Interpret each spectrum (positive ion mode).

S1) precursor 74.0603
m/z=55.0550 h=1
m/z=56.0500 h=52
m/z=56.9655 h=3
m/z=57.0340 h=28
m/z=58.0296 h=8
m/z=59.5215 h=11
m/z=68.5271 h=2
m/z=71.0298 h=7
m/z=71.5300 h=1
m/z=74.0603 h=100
Peaks explained: 57.0340 C3H5O+, 56.0500 C3H6N+. Likely formula C3H7NO ([M+H]+, ion C3H8NO+). (p = 0.93). Retention time: 156 s.
Ranked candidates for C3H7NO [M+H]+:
- Aminoacetone, CC(=O)CN, p=0.42
- Acetone oxime, CC(C)=NO, p=0.06
- N-Methylacetamide, CNC(C)=O, p=0.03
- 3-Aminopropanal, NCCC=O, p=0.03
- none of these, p=0.46

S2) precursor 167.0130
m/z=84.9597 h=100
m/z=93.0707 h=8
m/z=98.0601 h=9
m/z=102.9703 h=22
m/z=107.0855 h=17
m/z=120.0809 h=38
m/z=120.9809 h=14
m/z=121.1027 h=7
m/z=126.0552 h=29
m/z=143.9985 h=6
Probably not a sample metabolite as such: calcium adduct ion, CaC5H7N2O2+. A better scan would help confirm this. (p = 0.84). Retention time: 150 s.

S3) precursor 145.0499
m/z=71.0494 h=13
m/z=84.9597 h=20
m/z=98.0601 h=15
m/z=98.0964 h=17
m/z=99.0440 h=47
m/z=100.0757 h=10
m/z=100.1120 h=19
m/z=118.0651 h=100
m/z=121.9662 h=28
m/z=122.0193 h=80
Assigned ions: 99.0440 C5H7O2+, 71.0494 C4H7O+. Composition C6H9O4+; not identified further. Some main peaks are unassigned, so the spectrum may be mixed. Retention time: 157 s.

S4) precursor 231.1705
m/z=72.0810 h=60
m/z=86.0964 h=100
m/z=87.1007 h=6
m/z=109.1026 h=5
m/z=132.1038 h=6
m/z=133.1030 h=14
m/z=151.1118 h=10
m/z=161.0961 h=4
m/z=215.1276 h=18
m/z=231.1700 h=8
Likely formula C11H22N2O3 ([M+H]+, ion C11H23N2O3+). Likely class: Carboxylic acids and derivatives. A better scan would help confirm this. (p = 0.92). Retention time: 151 s.

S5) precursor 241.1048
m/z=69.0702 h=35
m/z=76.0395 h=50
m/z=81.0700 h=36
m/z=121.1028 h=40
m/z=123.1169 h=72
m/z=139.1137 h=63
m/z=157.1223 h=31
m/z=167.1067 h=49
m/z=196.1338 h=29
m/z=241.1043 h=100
Fragments: 167.1067 C10H15O2+, 123.1169 C9H15+. Likely formula C10H18O5 ([M+Na]+, ion C10H18NaO5+). Retention time: 153 s.

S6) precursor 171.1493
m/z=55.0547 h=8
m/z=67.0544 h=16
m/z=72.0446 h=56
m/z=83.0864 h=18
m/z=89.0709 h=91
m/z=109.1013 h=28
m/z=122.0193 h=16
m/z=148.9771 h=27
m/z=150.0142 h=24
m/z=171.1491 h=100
Peaks explained: 109.1013 C8H13+, 89.0709 C3H9N2O+, 72.0446 C3H6NO+. Tentatively 3-Cyclohexyl-1,1-dimethylurea, CN(C)C(=O)NC1CCCCC1 (C9H18N2O, [M+H]+). (p = 0.61). Retention time: 155 s.
Ranked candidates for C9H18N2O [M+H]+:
- 3-Cyclohexyl-1,1-dimethylurea, CN(C)C(=O)NC1CCCCC1, p=0.61
- none of these, p=0.39

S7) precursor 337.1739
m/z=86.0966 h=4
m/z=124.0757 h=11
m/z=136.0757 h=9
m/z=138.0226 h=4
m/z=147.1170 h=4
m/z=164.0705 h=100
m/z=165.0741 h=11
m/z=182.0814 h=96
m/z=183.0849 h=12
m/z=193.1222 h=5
Best ion formula, uncertain: C17H25N2O5+. A better scan would help confirm this. (p = 0.67). Retention time: 163 s.

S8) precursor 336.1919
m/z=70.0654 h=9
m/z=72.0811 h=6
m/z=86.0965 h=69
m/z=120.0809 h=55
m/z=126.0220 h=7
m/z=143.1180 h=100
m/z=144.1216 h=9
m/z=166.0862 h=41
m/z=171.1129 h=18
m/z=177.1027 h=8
Fragment formulas: 143.1180 C7H15N2O+, 120.0809 C8H10N+, 86.0965 C5H12N+. [M+H]+ of C17H25N3O4; a weak lead is Gly-Leu-Phe, CC(C)CC(NC(=O)CN)C(=O)NC(Cc1ccccc1)C(=O)O or something close to it. (p = 0.51). Retention time: 155 s.
Ranked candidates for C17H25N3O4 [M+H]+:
- Gly-Leu-Phe, CC(C)CC(NC(=O)CN)C(=O)NC(Cc1ccccc1)C(=O)O, p=0.12
- Gly-Ile-Phe, CCC(C)C(NC(=O)CN)C(=O)NC(Cc1ccccc1)C(=O)O, p=0.04
- none of these, p=0.84

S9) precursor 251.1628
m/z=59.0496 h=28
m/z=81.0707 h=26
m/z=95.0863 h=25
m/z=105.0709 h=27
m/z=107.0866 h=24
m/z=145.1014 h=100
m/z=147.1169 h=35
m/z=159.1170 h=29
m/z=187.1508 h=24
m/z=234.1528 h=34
Fragment formulas: 159.1170 C12H15+, 147.1169 C11H15+, 145.1014 C11H13+. Best ion formula, uncertain: C15H23O3+. (p = 0.86). Retention time: 157 s.

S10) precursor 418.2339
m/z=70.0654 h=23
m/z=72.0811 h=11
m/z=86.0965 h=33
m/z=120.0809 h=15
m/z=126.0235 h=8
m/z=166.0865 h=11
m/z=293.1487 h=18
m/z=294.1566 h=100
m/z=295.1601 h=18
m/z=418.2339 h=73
Low-mass fragments fit 120.0809 C8H10N+, 86.0965 C5H12N+, 72.0811 C4H10N+, 70.0654 C4H8N+. Retention time: 160 s.

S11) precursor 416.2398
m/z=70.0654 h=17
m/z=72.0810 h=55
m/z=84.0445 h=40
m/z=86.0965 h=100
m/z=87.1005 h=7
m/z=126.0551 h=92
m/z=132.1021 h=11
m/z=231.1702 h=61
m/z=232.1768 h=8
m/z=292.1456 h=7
Candidate ion formulas, none certain: C19H34N3O7+ (score 0.20, explains 73%). Low-mass fragments fit 132.1021 C6H14NO2+, 86.0965 C5H12N+, 84.0445 C4H6NO+, 72.0810 C4H10N+, 70.0654 C4H8N+. Retention time: 155 s.

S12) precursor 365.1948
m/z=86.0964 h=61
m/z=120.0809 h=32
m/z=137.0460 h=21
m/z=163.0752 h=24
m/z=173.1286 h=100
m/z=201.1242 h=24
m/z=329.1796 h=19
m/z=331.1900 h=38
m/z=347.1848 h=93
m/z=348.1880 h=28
Precursor loses H2O to 347.1848. Low-mass fragments fit 120.0809 C8H10N+, 86.0964 C5H12N+. Retention time: 155 s.

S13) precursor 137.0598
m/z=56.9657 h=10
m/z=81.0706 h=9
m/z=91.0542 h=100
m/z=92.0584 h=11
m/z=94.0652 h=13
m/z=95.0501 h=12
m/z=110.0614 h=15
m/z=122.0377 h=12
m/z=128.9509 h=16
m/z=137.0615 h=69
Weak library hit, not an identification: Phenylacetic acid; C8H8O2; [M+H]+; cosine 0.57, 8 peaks. Candidate ion formulas, none certain: C8H9O2+ (score 0.72, explains 35%). Top candidate: [M+H]+ of C8H8O2. If C8H9O2+: peaks explained: 95.0501 C6H7O+, 91.0542 C7H7+, 81.0706 C6H9+. Precursor loses C2H2O to 95.0501, CH2O2 to 91.0542. Retention time: 161 s.

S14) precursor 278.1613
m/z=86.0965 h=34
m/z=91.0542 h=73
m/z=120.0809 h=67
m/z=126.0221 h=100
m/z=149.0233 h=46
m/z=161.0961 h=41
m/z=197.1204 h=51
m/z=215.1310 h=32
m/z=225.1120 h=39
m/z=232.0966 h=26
Composition C12H24NO6+; not identified further. A better scan would help confirm this. (p = 0.90). Retention time: 160 s.

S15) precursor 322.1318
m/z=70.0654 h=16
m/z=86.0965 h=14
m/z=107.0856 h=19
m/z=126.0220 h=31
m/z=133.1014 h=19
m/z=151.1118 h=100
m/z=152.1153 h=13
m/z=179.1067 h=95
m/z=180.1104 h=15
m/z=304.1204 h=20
Assigned ions: 304.1204 C13H22NO5S+, 179.1067 C11H15O2+, 151.1118 C10H15O+, 126.0220 C2H8NO3S+. Best ion formula, uncertain: C13H24NO6S+. (p = 0.73). Retention time: 152 s.

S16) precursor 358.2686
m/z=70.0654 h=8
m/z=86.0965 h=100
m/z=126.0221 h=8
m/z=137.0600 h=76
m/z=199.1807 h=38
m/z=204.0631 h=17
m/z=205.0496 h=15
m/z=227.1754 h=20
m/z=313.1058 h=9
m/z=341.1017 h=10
Fragment formulas: 227.1754 C12H23N2O2+, 199.1807 C11H23N2O+, 137.0600 C8H9O2+, 86.0965 C5H12N+. [M+H]+ of C18H35N3O4; a weak lead is Leu-Leu-Ile, CCC(C)C(NC(=O)C(CC(C)C)NC(=O)C(N)CC(C)C)C(=O)O or something close to it. (p = 0.51). Retention time: 161 s.
Ranked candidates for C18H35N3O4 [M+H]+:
- Leu-leu-leu, CC(C)CC(N)C(=O)NC(CC(C)C)C(=O)NC(CC(C)C)C(=O)O, p=0.12
- Leu-Leu-Ile, CCC(C)C(NC(=O)C(CC(C)C)NC(=O)C(N)CC(C)C)C(=O)O, p=0.05
- Ile-Ile-Ile, CCC(C)C(N)C(=O)NC(C(=O)NC(C(=O)O)C(C)CC)C(C)CC, p=0.04
- Leu-Ile-Leu, CCC(C)C(NC(=O)C(N)CC(C)C)C(=O)NC(CC(C)C)C(=O)O, p=0.04
- Ile-Ile-Leu, CCC(C)C(N)C(=O)NC(C(=O)NC(CC(C)C)C(=O)O)C(C)CC, p=0.03
- none of these, p=0.72

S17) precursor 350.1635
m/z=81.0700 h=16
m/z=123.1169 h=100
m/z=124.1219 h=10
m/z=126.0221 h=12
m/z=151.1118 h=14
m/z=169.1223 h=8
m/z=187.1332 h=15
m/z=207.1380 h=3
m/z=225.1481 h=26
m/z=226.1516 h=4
Candidate ion formulas, none certain: C15H28NO6S+ (score 0.29, explains 85%). Low-mass fragments fit 123.1169 C9H15+, 81.0700 C6H9+. Retention time: 162 s.

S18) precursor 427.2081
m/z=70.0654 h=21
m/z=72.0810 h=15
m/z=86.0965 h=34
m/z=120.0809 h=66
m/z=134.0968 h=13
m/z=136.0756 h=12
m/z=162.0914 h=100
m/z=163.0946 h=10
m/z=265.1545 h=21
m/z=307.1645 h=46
Best ion formula, uncertain: C20H31N2O8+. (p = 0.51). Retention time: 153 s.

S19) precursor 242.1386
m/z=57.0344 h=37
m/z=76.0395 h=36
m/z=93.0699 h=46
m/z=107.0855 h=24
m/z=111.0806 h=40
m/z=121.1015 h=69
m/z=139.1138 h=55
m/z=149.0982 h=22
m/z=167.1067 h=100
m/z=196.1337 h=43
Precursor loses CH2O2 to 196.1337, C2H5NO2 to 167.1067. Low-mass fragments fit 121.1015 C9H13+, 107.0855 C8H11+, 93.0699 C7H9+, 76.0395 C2H6NO2+, 57.0344 C3H5O+. Retention time: 151 s.

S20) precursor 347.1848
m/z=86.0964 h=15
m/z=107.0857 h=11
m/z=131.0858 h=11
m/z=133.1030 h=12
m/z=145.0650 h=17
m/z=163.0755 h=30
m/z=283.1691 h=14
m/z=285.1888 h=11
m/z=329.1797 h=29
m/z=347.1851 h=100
Precursor loses CH2O2 + H2O to 283.1691. Low-mass fragments fit 131.0858 C10H11+, 107.0857 C8H11+, 86.0964 C5H12N+. Retention time: 154 s.

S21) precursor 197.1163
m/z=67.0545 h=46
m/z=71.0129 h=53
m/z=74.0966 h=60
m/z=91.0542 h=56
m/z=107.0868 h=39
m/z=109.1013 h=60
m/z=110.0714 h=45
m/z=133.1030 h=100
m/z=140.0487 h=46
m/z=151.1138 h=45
Low-mass fragments fit 109.1013 C8H13+, 91.0542 C7H7+, 74.0966 C4H12N+, 71.0129 C3H3O2+, 67.0545 C5H7+. Retention time: 153 s.

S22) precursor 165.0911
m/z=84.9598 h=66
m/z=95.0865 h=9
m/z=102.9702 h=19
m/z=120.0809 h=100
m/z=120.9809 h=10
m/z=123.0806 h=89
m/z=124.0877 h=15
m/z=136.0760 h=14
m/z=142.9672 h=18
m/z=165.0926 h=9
Precursor loses C2H2O to 123.0806. Low-mass fragments fit 136.0760 C8H10NO+, 120.0809 C8H10N+, 95.0865 C7H11+. Retention time: 157 s.

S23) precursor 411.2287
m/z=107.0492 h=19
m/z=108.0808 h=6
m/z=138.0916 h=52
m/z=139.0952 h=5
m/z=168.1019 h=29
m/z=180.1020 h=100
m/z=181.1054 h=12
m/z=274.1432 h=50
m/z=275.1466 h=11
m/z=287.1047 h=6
Peaks explained: 180.1020 C10H14NO2+, 138.0916 C8H12NO+. Likely formula C24H30N2O4 ([M+H]+, ion C24H31N2O4+). (p = 0.87). Retention time: 160 s.

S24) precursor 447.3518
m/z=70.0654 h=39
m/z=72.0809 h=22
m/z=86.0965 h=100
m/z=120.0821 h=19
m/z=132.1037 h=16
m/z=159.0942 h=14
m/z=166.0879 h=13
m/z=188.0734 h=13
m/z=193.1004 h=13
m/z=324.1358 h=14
Low-mass fragments fit 86.0965 C5H12N+, 72.0809 C4H10N+, 70.0654 C4H8N+. Retention time: 161 s.

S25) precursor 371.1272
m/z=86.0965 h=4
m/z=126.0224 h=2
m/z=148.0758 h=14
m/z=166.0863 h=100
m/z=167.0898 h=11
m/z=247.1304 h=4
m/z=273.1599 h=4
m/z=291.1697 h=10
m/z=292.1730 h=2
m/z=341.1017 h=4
Candidate ion formulas, none certain: C16H23N2O6S+ (score 0.28, explains 78%). Retention time: 160 s.

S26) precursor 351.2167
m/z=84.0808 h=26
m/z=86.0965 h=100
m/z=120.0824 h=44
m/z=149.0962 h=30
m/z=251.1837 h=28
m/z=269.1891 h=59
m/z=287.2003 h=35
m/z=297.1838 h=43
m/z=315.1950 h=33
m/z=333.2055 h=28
Precursor loses H2O to 333.2055, 2 H2O to 315.1950, 3 H2O to 297.1838, CH2O2 + H2O to 287.2003. Low-mass fragments fit 86.0965 C5H12N+, 84.0808 C5H10N+. Retention time: 153 s.

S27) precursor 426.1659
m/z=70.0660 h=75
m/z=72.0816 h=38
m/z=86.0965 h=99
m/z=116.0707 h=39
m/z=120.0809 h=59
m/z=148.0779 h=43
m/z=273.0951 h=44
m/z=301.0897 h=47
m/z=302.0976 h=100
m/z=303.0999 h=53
Low-mass fragments fit 120.0809 C8H10N+, 116.0707 C5H10NO2+, 86.0965 C5H12N+, 72.0816 C4H10N+, 70.0660 C4H8N+. Retention time: 158 s.

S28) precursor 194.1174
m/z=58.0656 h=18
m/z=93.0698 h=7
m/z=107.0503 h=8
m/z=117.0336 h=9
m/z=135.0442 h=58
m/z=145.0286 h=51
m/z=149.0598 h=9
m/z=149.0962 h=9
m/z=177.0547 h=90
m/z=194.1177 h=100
Composition C11H16NO2+; not identified further. A better scan would help confirm this. Retention time: 151 s.

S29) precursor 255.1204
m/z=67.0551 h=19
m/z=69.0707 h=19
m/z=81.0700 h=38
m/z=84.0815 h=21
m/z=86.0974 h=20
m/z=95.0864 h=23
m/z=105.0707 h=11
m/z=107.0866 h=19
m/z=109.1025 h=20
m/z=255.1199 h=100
Low-mass fragments fit 105.0707 C8H9+, 95.0864 C7H11+, 84.0815 C5H10N+, 81.0700 C6H9+, 69.0707 C5H9+, 67.0551 C5H7+. Retention time: 152 s.

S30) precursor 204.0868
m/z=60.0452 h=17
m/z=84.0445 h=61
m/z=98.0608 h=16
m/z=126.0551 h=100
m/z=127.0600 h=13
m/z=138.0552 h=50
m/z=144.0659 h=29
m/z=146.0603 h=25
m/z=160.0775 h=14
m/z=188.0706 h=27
Fragments: 138.0552 C7H8NO2+, 126.0551 C6H8NO2+, 84.0445 C4H6NO+. [M+H-H2O]+ of C8H15NO6; a weak lead is N-acetylglucosamine, CC(=O)NC1C(O)OC(CO)C(O)C1O or something close to it. Likely class: Organooxygen compounds. (p = 0.63). Retention time: 153 s.
Ranked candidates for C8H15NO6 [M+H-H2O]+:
- N-acetylglucosamine, CC(=O)NC1C(O)OC(CO)C(O)C1O, p=0.36
- N-Acetyl-D-Mannosamine, CC(=O)NC(C=O)C(O)C(O)C(O)CO, p=0.04
- CC(=O)NC1C(O)C(O)OC(CO)C1O, p=0.03
- none of these, p=0.57

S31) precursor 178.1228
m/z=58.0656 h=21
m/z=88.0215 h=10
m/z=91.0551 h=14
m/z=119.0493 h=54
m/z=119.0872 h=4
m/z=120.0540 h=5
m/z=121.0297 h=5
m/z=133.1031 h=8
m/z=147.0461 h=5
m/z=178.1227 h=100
Likely formula C11H15NO ([M+H]+, ion C11H16NO+). A better scan would help confirm this. (p = 0.91). Retention time: 154 s.

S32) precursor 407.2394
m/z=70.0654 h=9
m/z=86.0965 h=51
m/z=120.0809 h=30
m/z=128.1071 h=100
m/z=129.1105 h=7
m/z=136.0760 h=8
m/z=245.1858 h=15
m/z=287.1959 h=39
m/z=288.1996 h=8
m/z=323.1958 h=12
Candidate ion formulas, none certain: C18H35N2O8+ (score 0.29, explains 89%). Precursor loses C6H10O5 to 245.1858. Low-mass fragments fit 136.0760 C8H10NO+, 120.0809 C8H10N+, 86.0965 C5H12N+, 70.0654 C4H8N+. Retention time: 152 s.

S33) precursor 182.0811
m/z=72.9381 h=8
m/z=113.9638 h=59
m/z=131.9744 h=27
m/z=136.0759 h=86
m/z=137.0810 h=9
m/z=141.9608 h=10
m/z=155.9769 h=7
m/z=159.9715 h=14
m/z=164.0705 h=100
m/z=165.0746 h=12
Main product ions: 164.0705 C9H10NO2+, 136.0759 C8H10NO+. Likely formula C9H11NO3 ([M+H]+, ion C9H12NO3+). (p = 0.89). Retention time: 160 s.

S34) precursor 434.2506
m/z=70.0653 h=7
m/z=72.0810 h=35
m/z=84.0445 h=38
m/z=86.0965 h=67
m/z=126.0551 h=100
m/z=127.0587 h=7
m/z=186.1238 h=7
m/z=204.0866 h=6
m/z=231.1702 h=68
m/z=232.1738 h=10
Fragment formulas: 231.1702 C11H23N2O3+, 126.0551 C6H8NO2+. Likely formula C19H35N3O8 ([M+H]+, ion C19H36N3O8+). (p = 0.88). Retention time: 152 s.

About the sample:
Source: Mus musculus
MS platform: Q-Exactive
Study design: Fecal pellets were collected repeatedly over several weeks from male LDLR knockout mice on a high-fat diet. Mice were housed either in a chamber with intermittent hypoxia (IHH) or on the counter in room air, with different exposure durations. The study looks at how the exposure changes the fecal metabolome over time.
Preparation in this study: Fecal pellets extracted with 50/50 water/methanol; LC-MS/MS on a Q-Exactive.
Extract: 50/50 water/methanol
Setting: On counter
Genotype: LDLR knockout
Treatment: room air control
Medium: high-fat diet
Cage: 4
Material: feces
Time: collection 16
Latitude and longitude as deposited: 32.84 N, 117.26 W
Dose: 8 weeks
Data set: Mouse Fecal Metabolites
Accession: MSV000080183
